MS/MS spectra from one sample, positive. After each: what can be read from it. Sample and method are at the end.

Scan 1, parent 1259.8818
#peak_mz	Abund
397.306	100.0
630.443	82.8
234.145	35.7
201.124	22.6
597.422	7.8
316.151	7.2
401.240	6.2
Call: Likely formula C31H59N5O8 ([2M+H]+, ion C62H119N10O16+). This ion alone may not settle the call. Retention 11.6 min.

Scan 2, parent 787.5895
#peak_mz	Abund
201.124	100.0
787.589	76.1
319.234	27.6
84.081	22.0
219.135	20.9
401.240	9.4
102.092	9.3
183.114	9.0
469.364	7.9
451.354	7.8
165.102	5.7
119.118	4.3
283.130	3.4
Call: By mass alone: 102.092 C5H12NO+, 84.081 C5H10N+. Possible markers: 84.081 (lysine or pipecolate immonium). Retention 11.5 min.

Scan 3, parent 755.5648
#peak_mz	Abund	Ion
201.124	100.0
755.563	89.1	precursor
319.234	25.6	C14H31N4O4+
84.081	24.9	C5H10N+
237.222	16.4	C16H29O+
183.113	15.8	C9H15N2O2+
437.338	14.1	C25H45N2O4+
102.092	11.6	C5H12NO+
165.103	8.9
338.306	8.5	C21H40NO2+
401.241	6.6
283.129	5.0
154.087	4.8
219.211	4.0
119.118	3.9
123.117	3.1
81.070	2.7
138.093	2.4
Call: Likely formula C39H74N6O8 ([M+H]+, ion C39H75N6O8+). Retention 11.8 min.
Ranked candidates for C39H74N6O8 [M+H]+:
  CCCCCCCCCCCCCC=CC(=O)N(O)CCCCCNC(=O)CCC(=O)N(O)CCCCCNC(=O)CCC(=O)N(O)CCCCCN (in silico) (0.11)
  not listed (0.89)

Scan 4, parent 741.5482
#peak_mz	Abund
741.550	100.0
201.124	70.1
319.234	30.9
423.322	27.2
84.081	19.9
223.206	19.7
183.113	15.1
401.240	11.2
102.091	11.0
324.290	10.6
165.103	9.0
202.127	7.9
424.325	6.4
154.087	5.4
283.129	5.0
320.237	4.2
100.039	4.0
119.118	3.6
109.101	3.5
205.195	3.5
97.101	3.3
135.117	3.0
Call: By mass alone: 154.087 C8H12NO2+, 119.118 C5H15N2O+, 100.039 C4H6NO2+, 84.081 C5H10N+. Possible markers: 84.081 (lysine or pipecolate immonium). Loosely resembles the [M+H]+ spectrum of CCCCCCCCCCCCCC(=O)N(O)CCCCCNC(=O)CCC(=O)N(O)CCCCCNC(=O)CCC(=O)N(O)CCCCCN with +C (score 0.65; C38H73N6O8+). Retention 11.3 min.

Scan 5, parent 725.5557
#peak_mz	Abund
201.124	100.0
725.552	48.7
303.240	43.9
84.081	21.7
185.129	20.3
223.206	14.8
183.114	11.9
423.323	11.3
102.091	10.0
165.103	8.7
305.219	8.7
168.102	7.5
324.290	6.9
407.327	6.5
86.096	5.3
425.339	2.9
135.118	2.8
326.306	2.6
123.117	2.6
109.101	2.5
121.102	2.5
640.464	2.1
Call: By mass alone: 86.096 C5H12N+, 84.081 C5H10N+. Possible markers: 84.081 (lysine or pipecolate immonium). Retention 11.2 min.

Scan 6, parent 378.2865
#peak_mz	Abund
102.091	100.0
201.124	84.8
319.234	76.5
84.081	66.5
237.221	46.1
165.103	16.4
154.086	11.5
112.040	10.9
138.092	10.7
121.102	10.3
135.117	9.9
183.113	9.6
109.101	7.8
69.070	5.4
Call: By mass alone: 154.086 C8H12NO2+, 138.092 C8H12NO+, 135.117 C10H15+, 121.102 C9H13+, 112.040 C5H6NO2+, 109.101 C8H13+, 84.081 C5H10N+, 69.070 C5H9+. Possible markers: 84.081 (lysine or pipecolate immonium). Retention 11.9 min.

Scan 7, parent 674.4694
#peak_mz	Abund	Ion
201.124	100.0
219.134	45.0	C9H19N2O4+
674.468	38.4	precursor
441.332	33.0	C24H45N2O5+
84.081	31.4	C5H10N+
102.091	28.3	C5H12NO+
434.261	26.4	C18H36N5O7+
234.146	18.2	C9H20N3O4+
165.103	9.5
672.454	6.5
641.447	6.2
183.113	5.8	C9H15N2O2+
439.317	5.7	C24H43N2O5+
119.118	5.5	C5H15N2O+
316.150	4.6	C13H22N3O6+
283.129	4.6	C13H19N2O5+
656.461	4.2	C33H62N5O8+
401.241	4.0
138.091	3.9
239.201	2.1
Call: Likely formula C33H63N5O9 ([M+H]+, ion C33H64N5O9+). Retention 11.2 min.

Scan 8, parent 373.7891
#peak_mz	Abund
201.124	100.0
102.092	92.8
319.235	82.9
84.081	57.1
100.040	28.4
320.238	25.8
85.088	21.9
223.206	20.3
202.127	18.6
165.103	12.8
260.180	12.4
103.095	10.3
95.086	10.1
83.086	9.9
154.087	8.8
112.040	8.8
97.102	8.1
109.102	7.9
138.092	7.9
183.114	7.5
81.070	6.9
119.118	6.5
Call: By mass alone: 154.087 C8H12NO2+, 138.092 C8H12NO+, 119.118 C5H15N2O+, 112.040 C5H6NO2+, 109.102 C8H13+, 102.092 C5H12NO+, 100.040 C4H6NO2+, 97.102 C7H13+, 95.086 C7H11+, 84.081 C5H10N+, 83.086 C6H11+, 81.070 C6H9+. Possible markers: 84.081 (lysine or pipecolate immonium). Retention 11.2 min.

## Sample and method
Sample origin: Tenacibaculum
MS platform: impact II
Sample metadata: strain: Cn-5-34; extract: Lyophilized; medium: agar
Dataset: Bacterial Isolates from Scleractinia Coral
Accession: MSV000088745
